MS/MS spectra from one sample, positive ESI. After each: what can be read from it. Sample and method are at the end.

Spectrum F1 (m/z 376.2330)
89.0597 | 65 = C4H9O2+ (piece *CCOCCO)
93.0699 | 14 = C7H9+
121.0648 | 100 = C8H9O+ (piece *CCOc1ccccc1)
133.0859 | 41 = C6H13O3+ (piece *CCOCCOCCO)
165.0911 | 49 = C10H13O2+ (piece *CCOCCOc1ccccc1)
177.1120 | 10 = C8H17O4+ (piece *CCOCCOCCOCCO)
209.1180 | 14
359.2062 | 18 = C18H31O7+ (NH3 lost)
Annotation: Likely OCCOCCOCCOCCOCCOCCOc1ccccc1 (C18H30O7, [M+NH4]+). Likely class: Phenol ethers. (p = 0.78). Retention 3.9 min.
Chance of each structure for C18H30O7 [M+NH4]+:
OCCOCCOCCOCCOCCOCCOc1ccccc1: 0.78
something else: 0.22

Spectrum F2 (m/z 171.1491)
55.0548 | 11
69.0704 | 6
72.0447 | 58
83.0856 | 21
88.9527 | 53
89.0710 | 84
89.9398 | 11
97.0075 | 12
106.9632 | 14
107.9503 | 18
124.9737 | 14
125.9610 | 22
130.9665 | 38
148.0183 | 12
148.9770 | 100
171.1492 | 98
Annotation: Ion formula C9H19N2O+; adduct and structure open. Some main peaks are unassigned, so the spectrum may be mixed. Retention 3.9 min.

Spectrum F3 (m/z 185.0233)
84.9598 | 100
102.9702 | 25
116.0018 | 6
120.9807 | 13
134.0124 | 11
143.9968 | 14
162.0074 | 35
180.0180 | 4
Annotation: Likely calcium adduct ion: CaC5H9N2O3+. (p = 0.93). Retention 3.9 min.

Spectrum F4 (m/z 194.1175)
58.0656 | 15 = C3H8N+
135.0440 | 51 = C8H7O2+ (C3H9N lost)
138.0661 | 14
194.1176 | 100 = C11H16NO2+ precursor
Annotation: [M]+ of C11H16NO2; best candidate, uncertain: (4-carboxyphenyl)methyl-trimethylazanium, C[N+](C)(C)Cc1ccc(C(=O)O)cc1. (p = 0.56). Retention 3.9 min.
Chance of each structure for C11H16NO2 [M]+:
(4-carboxyphenyl)methyl-trimethylazanium, C[N+](C)(C)Cc1ccc(C(=O)O)cc1: 0.56
(3-carboxyphenyl)methyl-trimethylazanium, C[N+](C)(C)Cc1cccc(C(=O)O)c1: 0.06
something else: 0.38

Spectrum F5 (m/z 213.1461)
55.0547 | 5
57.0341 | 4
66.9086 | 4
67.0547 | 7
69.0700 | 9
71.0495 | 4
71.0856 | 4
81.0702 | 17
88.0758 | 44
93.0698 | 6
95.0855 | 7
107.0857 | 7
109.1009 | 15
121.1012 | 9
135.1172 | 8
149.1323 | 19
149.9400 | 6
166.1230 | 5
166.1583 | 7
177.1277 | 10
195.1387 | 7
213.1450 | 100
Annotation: Ion formula C10H22NaO3+; adduct and structure open. Another ion of the same compound would help confirm this. Retention 4.0 min.

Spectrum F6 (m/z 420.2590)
87.0443 | 5 = C4H7O2+
89.0597 | 62 = C4H9O2+ (piece *CCOCCO)
93.0699 | 14 = C7H9+
121.0648 | 100 = C8H9O+ (piece *CCOc1ccccc1)
133.0859 | 39 = C6H13O3+ (piece *CCOCCOCCO)
147.0802 | 9 = C10H11O+
165.0911 | 45 = C10H13O2+ (piece *CCOCCOc1ccccc1)
177.1119 | 11 = C8H17O4+ (piece *CCOCCOCCOCCO)
209.1172 | 16 = C12H17O3+ (piece *CCOCCOCCOc1ccccc1)
403.2324 | 14 = C20H35O8+ (NH3 lost)
Annotation: Likely OCCOCCOCCOCCOCCOCCOCCOc1ccccc1 (C20H34O8, [M+NH4]+). Likely class: Phenol ethers. (p = 0.78). Retention 4.0 min.
Chance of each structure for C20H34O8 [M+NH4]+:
OCCOCCOCCOCCOCCOCCOCCOc1ccccc1: 0.78
something else: 0.22

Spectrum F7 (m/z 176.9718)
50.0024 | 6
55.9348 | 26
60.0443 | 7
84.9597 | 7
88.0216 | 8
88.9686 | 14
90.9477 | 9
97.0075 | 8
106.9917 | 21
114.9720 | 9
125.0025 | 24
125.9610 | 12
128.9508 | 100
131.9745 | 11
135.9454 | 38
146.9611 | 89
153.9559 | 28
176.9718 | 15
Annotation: Likely inorganic or metal-containing ion. (p = 0.80). Retention 4.0 min.

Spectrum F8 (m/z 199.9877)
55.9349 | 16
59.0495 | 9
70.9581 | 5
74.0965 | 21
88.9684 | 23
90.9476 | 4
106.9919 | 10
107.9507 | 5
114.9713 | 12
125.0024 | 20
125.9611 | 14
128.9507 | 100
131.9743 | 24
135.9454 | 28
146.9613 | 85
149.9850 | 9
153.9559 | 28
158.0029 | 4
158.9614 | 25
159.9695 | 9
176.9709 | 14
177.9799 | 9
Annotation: Likely inorganic or metal-containing ion. (p = 0.80). Retention 4.0 min.

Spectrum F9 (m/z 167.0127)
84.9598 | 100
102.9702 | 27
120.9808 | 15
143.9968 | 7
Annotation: Likely inorganic or metal-containing ion. (p = 0.80). Retention 4.0 min.

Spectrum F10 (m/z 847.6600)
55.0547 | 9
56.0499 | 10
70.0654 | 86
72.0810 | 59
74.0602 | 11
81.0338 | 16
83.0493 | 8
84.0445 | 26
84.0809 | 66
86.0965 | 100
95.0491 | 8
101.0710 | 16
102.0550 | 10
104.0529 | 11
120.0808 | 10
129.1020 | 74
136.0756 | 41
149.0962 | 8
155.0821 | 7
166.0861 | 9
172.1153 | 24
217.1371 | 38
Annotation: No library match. No confident formula. By mass alone: 149.0962 C10H13O+, 136.0756 C8H10NO+, 120.0808 C8H10N+, 102.0550 C4H8NO2+, 101.0710 C4H9N2O+, 95.0491 C6H7O+, 86.0965 C5H12N+, 84.0809 C5H10N+, 84.0445 C4H6NO+, 83.0493 C5H7O+, 81.0338 C5H5O+, 74.0602 C3H8NO+, 72.0810 C4H10N+, 70.0654 C4H8N+, 56.0499 C3H6N+, 55.0547 C4H7+. Retention 4.1 min.

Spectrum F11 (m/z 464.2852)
87.0441 | 10 = C4H7O2+
89.0597 | 69 = C4H9O2+
93.0699 | 16 = C7H9+
121.0648 | 100 = C8H9O+
133.0859 | 45 = C6H13O3+
147.0804 | 8 = C10H11O+
165.0910 | 48 = C10H13O2+
177.1118 | 12 = C8H17O4+
209.1171 | 15 = C12H17O3+
447.2602 | 10 = C22H39O9+ (NH3 lost)
Annotation: [M+NH4]+ of C22H38O9; best candidate, uncertain: OCCOCCOCCOCCOCCOCCOCCOCCOc1ccccc1. Likely class: Phenol ethers. (p = 0.68). Retention 4.1 min.
Chance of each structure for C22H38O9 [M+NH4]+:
OCCOCCOCCOCCOCCOCCOCCOCCOc1ccccc1: 0.68
something else: 0.32

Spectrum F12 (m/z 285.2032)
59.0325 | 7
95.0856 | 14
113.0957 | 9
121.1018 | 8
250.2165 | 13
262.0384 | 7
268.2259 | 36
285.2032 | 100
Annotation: Ion formula C14H30NaO4+; adduct and structure open. Another ion of the same compound would help confirm this. Retention 4.1 min.

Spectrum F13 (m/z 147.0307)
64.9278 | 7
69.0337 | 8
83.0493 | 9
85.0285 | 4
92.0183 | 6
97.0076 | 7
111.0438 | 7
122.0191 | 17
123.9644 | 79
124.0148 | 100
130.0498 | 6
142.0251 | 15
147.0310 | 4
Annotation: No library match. No confident formula. By mass alone: 83.0493 C5H7O+, 69.0337 C4H5O+. Retention 4.1 min.

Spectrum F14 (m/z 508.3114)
87.0441 | 9 = C4H7O2+
89.0597 | 71 = C4H9O2+ (piece *CCOCCO)
91.0541 | 4 = C7H7+
93.0699 | 16 = C7H9+
121.0648 | 100 = C8H9O+ (piece *CCOc1ccccc1)
133.0859 | 43 = C6H13O3+ (piece *CCOCCOCCO)
147.0805 | 8 = C10H11O+
165.0910 | 43 = C10H13O2+ (piece *CCOCCOc1ccccc1)
177.1122 | 12 = C8H17O4+ (piece *CCOCCOCCOCCO)
209.1172 | 18 = C12H17O3+ (piece *CCOCCOCCOc1ccccc1)
491.2832 | 5 = C24H43O10+ (NH3 lost)
Annotation: Likely OCCOCCOCCOCCOCCOCCOCCOCCOCCOc1ccccc1 (C24H42O10, [M+NH4]+). Likely class: Phenol ethers. (p = 0.76). Retention 4.1 min.
Chance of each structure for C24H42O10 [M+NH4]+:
OCCOCCOCCOCCOCCOCCOCCOCCOCCOc1ccccc1: 0.76
something else: 0.24

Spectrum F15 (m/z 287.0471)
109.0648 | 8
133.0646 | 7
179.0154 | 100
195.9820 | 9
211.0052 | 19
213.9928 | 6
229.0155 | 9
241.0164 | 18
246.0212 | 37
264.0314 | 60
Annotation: Likely iron adduct ion: FeC13H15N2O2+. (p = 0.63). Retention 4.1 min.

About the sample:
Sample origin: Homo sapiens
Mass spectrometer: Q Exactive
Preparation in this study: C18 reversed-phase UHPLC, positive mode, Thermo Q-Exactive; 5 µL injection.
This injection: method: C18 reversed-phase, positive mode, Q Exactive; time: 12:00
Study: SEED - - part 1 Jan 2018
Accession: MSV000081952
